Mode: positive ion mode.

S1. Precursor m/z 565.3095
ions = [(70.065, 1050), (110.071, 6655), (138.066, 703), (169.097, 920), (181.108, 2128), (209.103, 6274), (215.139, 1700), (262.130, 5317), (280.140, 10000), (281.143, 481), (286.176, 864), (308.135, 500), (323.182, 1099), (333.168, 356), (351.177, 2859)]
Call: Ion C25H41N8O7+, likely [M+H]+ of C25H40N8O7; structure open. Class: Polypeptides. (p = 0.83). RT 2.3 min.
Peak assignments: 351.177: C15H23N6O4+; 308.135: C13H18N5O4+; 286.176: C13H24N3O4+; 280.140: C12H18N5O3+; 262.130: C12H16N5O2+; 215.139: C10H19N2O3+; 209.103: C9H13N4O2+; 181.108: C8H13N4O+; 169.097: C8H13N2O2+; 138.066: C6H8N3O+; 110.071: C5H8N3+; 70.065: C4H8N+

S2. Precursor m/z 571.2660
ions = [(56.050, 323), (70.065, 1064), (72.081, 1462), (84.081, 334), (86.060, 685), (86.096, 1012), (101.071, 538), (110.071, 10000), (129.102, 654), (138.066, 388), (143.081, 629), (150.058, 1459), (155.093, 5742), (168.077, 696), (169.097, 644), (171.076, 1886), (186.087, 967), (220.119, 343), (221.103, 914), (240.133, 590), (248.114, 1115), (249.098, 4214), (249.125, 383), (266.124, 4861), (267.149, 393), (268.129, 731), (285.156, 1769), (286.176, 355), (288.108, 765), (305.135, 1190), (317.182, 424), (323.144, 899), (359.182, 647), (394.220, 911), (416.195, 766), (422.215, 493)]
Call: [M+H]+ of C23H38N8O7S; a weak lead is CSCCC(NC(=O)C(NC(=O)CNC(=O)C(CCC(N)=O)NC(=O)C(N)Cc1cnc[nH]1)C(C)C)C(=O)O or something close to it. Class: Polypeptides. (p = 0.59). RT 2.4 min.
Peak assignments: 422.215: C18H28N7O5+ (C5H11NO2S lost); 416.195: C17H30N5O5S+ (C6H9N3O2 lost); 394.220: C17H28N7O4+ (C6H11NO3S lost); 285.156: C12H21N4O4+; 266.124: C11H16N5O3+; 249.098: C11H13N4O3+; 248.114: C11H14N5O2+; 240.133: C11H18N3O3+; 186.087: C7H12N3O3+; 171.076: C7H11N2O3+; 168.077: C7H10N3O2+; 155.093: C6H11N4O+; 150.058: C5H12NO2S+; 143.081: C6H11N2O2+; 129.102: C6H13N2O+; 110.071: C5H8N3+; 101.071: C4H9N2O+; 86.096: C5H12N+; 86.060: C4H8NO+; 72.081: C4H10N+; 70.065: C4H8N+
Structure candidates for C23H38N8O7S [M+H]+, most likely first: CSCCC(NC(=O)C(NC(=O)CNC(=O)C(CCC(N)=O)NC(=O)C(N)Cc1cnc[nH]1)C(C)C)C(=O)O 59%; not listed 41%

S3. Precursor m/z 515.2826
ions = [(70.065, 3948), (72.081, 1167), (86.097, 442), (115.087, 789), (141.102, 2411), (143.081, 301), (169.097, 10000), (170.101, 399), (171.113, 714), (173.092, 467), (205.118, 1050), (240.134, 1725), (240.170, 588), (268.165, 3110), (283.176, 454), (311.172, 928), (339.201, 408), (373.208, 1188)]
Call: Ion formula probably C22H39N6O8+. (p = 0.55). RT 2.4 min.
Peak assignments: 373.208: C16H29N4O6+ (C6H10N2O2 lost); 339.201: C15H31O8+ (C7H8N6 lost); 311.172: C14H23N4O4+; 268.165: C13H22N3O3+; 240.170: C12H22N3O2+; 240.134: C11H18N3O3+; 205.118: C8H17N2O4+; 173.092: C7H13N2O3+; 171.113: C8H15N2O2+; 169.097: C8H13N2O2+; 141.102: C7H13N2O+; 115.087: C5H11N2O+; 86.097: C5H12N+; 72.081: C4H10N+; 70.065: C4H8N+

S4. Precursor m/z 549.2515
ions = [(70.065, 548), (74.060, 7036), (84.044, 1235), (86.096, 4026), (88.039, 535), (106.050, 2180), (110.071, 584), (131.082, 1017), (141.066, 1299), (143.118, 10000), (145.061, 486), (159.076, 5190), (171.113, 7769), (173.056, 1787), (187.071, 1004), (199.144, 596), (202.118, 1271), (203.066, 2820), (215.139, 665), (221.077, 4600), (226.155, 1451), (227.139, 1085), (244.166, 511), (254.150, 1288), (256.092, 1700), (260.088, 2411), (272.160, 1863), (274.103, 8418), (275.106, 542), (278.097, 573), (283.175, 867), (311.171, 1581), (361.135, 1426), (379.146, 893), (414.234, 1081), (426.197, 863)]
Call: Ion formula probably C21H37N6O11+. (p = 0.55). RT 2.4 min.
Peak assignments: 379.146: C13H23N4O9+ (C8H14N2O2 lost); 361.135: C13H21N4O8+ (C8H16N2O3 lost); 283.175: C12H27O7+; 274.103: C10H16N3O6+; 272.160: C12H22N3O4+; 260.088: C9H14N3O6+; 256.092: C10H14N3O5+; 254.150: C12H20N3O3+; 244.166: C11H22N3O3+; 227.139: C11H19N2O3+; 226.155: C11H20N3O2+; 221.077: C7H13N2O6+; 215.139: C10H19N2O3+; 203.066: C7H11N2O5+; 202.118: C8H16N3O3+; 199.144: C10H19N2O2+; 187.071: C7H11N2O4+; 173.056: C6H9N2O4+; 171.113: C8H15N2O2+; 159.076: C6H11N2O3+; 145.061: C5H9N2O3+; 143.118: C7H15N2O+; 141.066: C6H9N2O2+; 131.082: C5H11N2O2+; 110.071: C5H8N3+; 106.050: C3H8NO3+; 88.039: C3H6NO2+; 86.096: C5H12N+; 84.044: C4H6NO+; 74.060: C3H8NO+; 70.065: C4H8N+
Structure candidates for C21H36N6O11 [M+H]+, most likely first: CCC(C)C(NC(=O)CNC(=O)C(NC(=O)CN)C(C)O)C(=O)NC(CO)C(=O)NC(CC(=O)O)C(=O)O 19%; not listed 81%

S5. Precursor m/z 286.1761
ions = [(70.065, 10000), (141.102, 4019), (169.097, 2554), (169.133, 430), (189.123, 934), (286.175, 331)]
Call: [M+H]+ of C13H23N3O4; a weak lead is Ala-Pro-Val, CC(N)C(=O)N1CCCC1C(=O)NC(C(=O)O)C(C)C or something close to it. (p = 0.63). RT 2.4 min.
Peak assignments: 286.175: C13H24N3O4+ (precursor); 189.123: C8H17N2O3+ (C5H7NO lost); 169.133: C9H17N2O+ (C4H7NO3 lost); 169.097: C8H13N2O2+ (C5H11NO2 lost); 141.102: C7H13N2O+ (C6H11NO3 lost); 70.065: C4H8N+
Structure candidates for C13H23N3O4 [M+H]+, most likely first: Ala-Pro-Val, CC(N)C(=O)N1CCCC1C(=O)NC(C(=O)O)C(C)C 63%; not listed 37%

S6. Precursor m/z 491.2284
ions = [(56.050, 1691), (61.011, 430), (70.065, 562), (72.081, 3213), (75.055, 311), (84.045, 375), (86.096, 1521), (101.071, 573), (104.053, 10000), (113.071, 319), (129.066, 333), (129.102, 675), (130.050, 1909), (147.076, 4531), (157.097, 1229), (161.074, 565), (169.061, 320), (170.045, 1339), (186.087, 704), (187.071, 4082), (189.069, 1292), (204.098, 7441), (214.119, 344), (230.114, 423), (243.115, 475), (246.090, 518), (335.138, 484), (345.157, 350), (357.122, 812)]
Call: Ion C19H35N6O7S+, likely [M+H]+ of C19H34N6O7S; structure open. Class: Polypeptides. (p = 0.90). RT 2.4 min.
Peak assignments: 357.122: C14H21N4O5S+ (C5H14N2O2 lost); 335.138: C12H23N4O5S+ (C7H12N2O2 lost); 230.114: C9H16N3O4+; 204.098: C7H14N3O4+; 187.071: C7H11N2O4+; 186.087: C7H12N3O3+; 170.045: C7H8NO4+; 161.074: C6H13N2OS+; 157.097: C7H13N2O2+; 147.076: C5H11N2O3+; 130.050: C5H8NO3+; 129.102: C6H13N2O+; 104.053: C4H10NS+; 101.071: C4H9N2O+; 86.096: C5H12N+; 72.081: C4H10N+; 70.065: C4H8N+; 61.011: C2H5S+; 56.050: C3H6N+
Structure candidates for C19H34N6O7S [M+H]+, most likely first: CSCCC(NC(=O)CNC(=O)C(N)C(C)C)C(=O)NCC(=O)NC(CCC(N)=O)C(=O)O 12%; CSCCC(NC(=O)C(NC(=O)CN)C(C)C)C(=O)NCC(=O)NC(CCC(N)=O)C(=O)O (in silico) 7%; not listed 81%

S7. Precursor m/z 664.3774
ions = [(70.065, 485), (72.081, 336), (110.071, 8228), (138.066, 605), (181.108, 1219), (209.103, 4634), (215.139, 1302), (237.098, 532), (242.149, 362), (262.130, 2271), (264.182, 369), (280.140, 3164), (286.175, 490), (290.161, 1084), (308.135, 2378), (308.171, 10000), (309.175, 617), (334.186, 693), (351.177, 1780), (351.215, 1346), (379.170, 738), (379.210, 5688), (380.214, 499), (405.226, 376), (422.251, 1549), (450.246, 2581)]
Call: Ion formula probably C30H50N9O8+. (p = 0.71). RT 2.4 min.
Peak assignments: 450.246: C20H32N7O5+; 422.251: C19H32N7O4+; 379.210: C19H29N3O5+•; 351.215: C16H27N6O3+; 334.186: C15H28NO7+; 308.171: C14H22N5O3+; 308.135: C13H18N5O4+; 290.161: C14H20N5O2+; 286.175: C13H24N3O4+; 280.140: C12H18N5O3+; 262.130: C12H16N5O2+; 215.139: C10H19N2O3+; 209.103: C9H13N4O2+; 181.108: C8H13N4O+; 138.066: C6H8N3O+; 110.071: C5H8N3+; 70.065: C4H8N+

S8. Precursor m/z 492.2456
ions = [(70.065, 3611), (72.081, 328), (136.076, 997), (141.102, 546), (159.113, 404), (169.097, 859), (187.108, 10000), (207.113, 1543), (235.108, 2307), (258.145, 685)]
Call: Ion formula probably C23H34N5O7+. (p = 0.74). RT 2.4 min.
Peak assignments: 258.145: C11H20N3O4+; 235.108: C12H15N2O3+; 207.113: C11H15N2O2+; 187.108: C8H15N2O3+; 169.097: C8H13N2O2+; 159.113: C7H15N2O2+; 141.102: C7H13N2O+; 136.076: C8H10NO+; 70.065: C4H8N+

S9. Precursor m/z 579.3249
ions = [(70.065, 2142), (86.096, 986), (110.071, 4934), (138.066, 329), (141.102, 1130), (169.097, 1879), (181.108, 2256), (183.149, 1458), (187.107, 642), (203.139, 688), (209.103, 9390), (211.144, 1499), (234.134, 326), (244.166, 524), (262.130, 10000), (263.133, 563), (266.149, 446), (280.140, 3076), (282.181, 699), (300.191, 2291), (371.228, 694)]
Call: Ion formula probably C26H43N8O7+. (p = 0.53). RT 2.4 min.
Peak assignments: 371.228: C17H31N4O5+; 300.191: C14H26N3O4+; 282.181: C14H24N3O3+; 280.140: C12H18N5O3+; 266.149: C13H20N3O3+; 262.130: C12H16N5O2+; 244.166: C11H22N3O3+; 211.144: C11H19N2O2+; 209.103: C9H13N4O2+; 203.139: C9H19N2O3+; 187.107: C8H15N2O3+; 183.149: C10H19N2O+; 181.108: C8H13N4O+; 169.097: C8H13N2O2+; 141.102: C7H13N2O+; 110.071: C5H8N3+; 86.096: C5H12N+; 70.065: C4H8N+

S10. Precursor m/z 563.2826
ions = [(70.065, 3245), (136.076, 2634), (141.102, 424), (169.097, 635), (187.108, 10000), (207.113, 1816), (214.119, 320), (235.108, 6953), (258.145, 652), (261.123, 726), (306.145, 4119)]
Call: Ion formula probably C26H39N6O8+. (p = 0.69). RT 2.5 min.
Peak assignments: 306.145: C15H20N3O4+; 261.123: C14H17N2O3+; 258.145: C11H20N3O4+; 235.108: C12H15N2O3+; 207.113: C11H15N2O2+; 187.108: C8H15N2O3+; 169.097: C8H13N2O2+; 141.102: C7H13N2O+; 136.076: C8H10NO+; 70.065: C4H8N+

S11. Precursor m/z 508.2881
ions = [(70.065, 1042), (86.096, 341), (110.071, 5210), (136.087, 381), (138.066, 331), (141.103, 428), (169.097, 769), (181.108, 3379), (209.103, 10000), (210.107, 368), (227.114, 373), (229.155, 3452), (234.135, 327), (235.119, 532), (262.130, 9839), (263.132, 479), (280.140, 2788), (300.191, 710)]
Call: Low-mass fragments fit 169.097 C8H13N2O2+, 110.071 C5H8N3+, 70.065 C4H8N+. Commonly read as 110.071 (histidine immonium), though other structures fit. RT 2.5 min.

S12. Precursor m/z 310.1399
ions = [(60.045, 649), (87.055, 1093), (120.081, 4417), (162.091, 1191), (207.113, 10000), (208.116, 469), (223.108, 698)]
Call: [M+H]+ of C14H19N3O5; probably Ser-Phe-Gly, NC(CO)C(=O)NC(Cc1ccccc1)C(=O)NCC(=O)O or a near isomer. (p = 0.76). RT 2.5 min.
Peak assignments: 223.108: C11H15N2O3+ (C3H5NO2 lost); 207.113: C11H15N2O2+ (C3H5NO3 lost); 162.091: C10H12NO+ (C4H8N2O4 lost); 120.081: C8H10N+ (C6H10N2O5 lost); 87.055: C3H7N2O+; 60.045: C2H6NO+
Structure candidates for C14H19N3O5 [M+H]+, most likely first: Ser-Phe-Gly, NC(CO)C(=O)NC(Cc1ccccc1)C(=O)NCC(=O)O 76%; not listed 24%

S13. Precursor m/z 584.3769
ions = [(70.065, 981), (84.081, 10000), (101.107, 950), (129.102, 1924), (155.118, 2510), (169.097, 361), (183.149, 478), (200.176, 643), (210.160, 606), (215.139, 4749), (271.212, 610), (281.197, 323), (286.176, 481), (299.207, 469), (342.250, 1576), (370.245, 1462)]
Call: Ion C27H50N7O7+, likely [M+H]+ of C27H49N7O7; structure open. (p = 0.79). RT 2.5 min.
Peak assignments: 370.245: C17H32N5O4+; 342.250: C16H32N5O3+; 299.207: C14H27N4O3+; 286.176: C13H24N3O4+; 271.212: C13H27N4O2+; 215.139: C10H19N2O3+; 210.160: C11H20N3O+; 200.176: C10H22N3O+; 183.149: C10H19N2O+; 155.118: C8H15N2O+; 129.102: C6H13N2O+; 101.107: C5H13N2+; 84.081: C5H10N+; 70.065: C4H8N+
Structure candidates for C27H49N7O7 [M+H]+, most likely first: CC(NC(=O)C(N)C(C)C)C(=O)NC(CCCCN)C(=O)NC(C)C(=O)N1CCCC1C(=O)NC(C(=O)O)C(C)C (in silico) 11%; CC(C)C(NC(=O)C1CCCN1)C(=O)NC(CCCCN)C(=O)NC(CCCCN)C(=O)NC(C=O)CCC(=O)O 4%; not listed 85%

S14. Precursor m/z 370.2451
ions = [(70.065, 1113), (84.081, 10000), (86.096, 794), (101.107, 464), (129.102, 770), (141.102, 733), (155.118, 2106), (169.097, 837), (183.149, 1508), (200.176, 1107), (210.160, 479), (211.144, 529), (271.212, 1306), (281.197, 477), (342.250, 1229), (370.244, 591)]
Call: Ion formula probably C17H32N5O4+. (p = 0.80). RT 2.5 min.
Peak assignments: 370.244: C17H32N5O4+ (precursor); 342.250: C16H32N5O3+ (CO lost); 281.197: C14H25N4O2+ (C3H7NO2 lost); 271.212: C13H27N4O2+ (C4H5NO2 lost); 211.144: C11H19N2O2+ (C6H13N3O2 lost); 210.160: C11H20N3O+ (C6H12N2O3 lost); 200.176: C10H22N3O+ (C7H10N2O3 lost); 183.149: C10H19N2O+ (C7H13N3O3 lost); 169.097: C8H13N2O2+; 155.118: C8H15N2O+; 141.102: C7H13N2O+; 129.102: C6H13N2O+; 101.107: C5H13N2+; 86.096: C5H12N+; 84.081: C5H10N+; 70.065: C4H8N+

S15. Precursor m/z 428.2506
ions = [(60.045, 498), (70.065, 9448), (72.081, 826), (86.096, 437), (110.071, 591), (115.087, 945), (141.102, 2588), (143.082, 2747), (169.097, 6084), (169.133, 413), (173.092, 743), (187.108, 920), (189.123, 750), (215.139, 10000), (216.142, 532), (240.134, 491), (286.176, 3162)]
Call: Ion C19H34N5O6+, likely [M+H]+ of C19H33N5O6; structure open. (p = 0.89). RT 2.5 min.
Peak assignments: 286.176: C13H24N3O4+ (C6H10N2O2 lost); 240.134: C11H18N3O3+ (C8H16N2O3 lost); 215.139: C10H19N2O3+; 189.123: C8H17N2O3+; 187.108: C8H15N2O3+; 173.092: C7H13N2O3+; 169.133: C9H17N2O+; 169.097: C8H13N2O2+; 143.082: C6H11N2O2+; 141.102: C7H13N2O+; 115.087: C5H11N2O+; 110.071: C5H8N3+; 86.096: C5H12N+; 72.081: C4H10N+; 70.065: C4H8N+; 60.045: C2H6NO+
Structure candidates for C19H33N5O6 [M+H]+, most likely first: CC(C)C(NC(=O)C1CCCN1C(=O)C(NC(=O)C(N)CC(N)=O)C(C)C)C(=O)O (in silico) 8%; CC(N)C(=O)NC(C)C(=O)NC(C)C(=O)N1CCCC1C(=O)NC(C(=O)O)C(C)C 5%; not listed 87%

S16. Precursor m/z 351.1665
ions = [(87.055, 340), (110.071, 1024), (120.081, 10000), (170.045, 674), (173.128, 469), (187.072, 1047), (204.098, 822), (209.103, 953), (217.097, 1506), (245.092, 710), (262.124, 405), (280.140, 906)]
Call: Ion C16H23N4O5+, likely [M+H]+ of C16H22N4O5; structure open. (p = 0.81). RT 2.5 min.
Peak assignments: 245.092: C13H13N2O3+ (C3H10N2O2 lost); 217.097: C12H13N2O2+ (C4H10N2O3 lost); 209.103: C9H13N4O2+ (C7H10O3 lost); 204.098: C7H14N3O4+ (C9H9NO lost); 187.072: C7H11N2O4+ (C9H12N2O lost); 173.128: C8H17N2O2+ (C8H6N2O3 lost); 170.045: C7H8NO4+ (C9H15N3O lost); 120.081: C8H10N+; 110.071: C5H8N3+
Structure candidates for C16H22N4O5 [M+H]+, most likely first: Phe-Asn-Ala, CC(NC(=O)C(CC(N)=O)NC(=O)C(N)Cc1ccccc1)C(=O)O 10%; Phe-Ala-Asn, CC(NC(=O)C(N)Cc1ccccc1)C(=O)NC(CC(N)=O)C(=O)O 5%; COC(=O)CNC(=O)C(CC(N)=O)NC(=O)C(N)Cc1ccccc1 (in silico) 4%; not listed 81%

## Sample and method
Study organism: Mammalia
Instrument: Q Exactive
Method: LC-MS/MS, Q Exactive, DDA
Extract: 50% methanol
Material: in vitro digested food
Data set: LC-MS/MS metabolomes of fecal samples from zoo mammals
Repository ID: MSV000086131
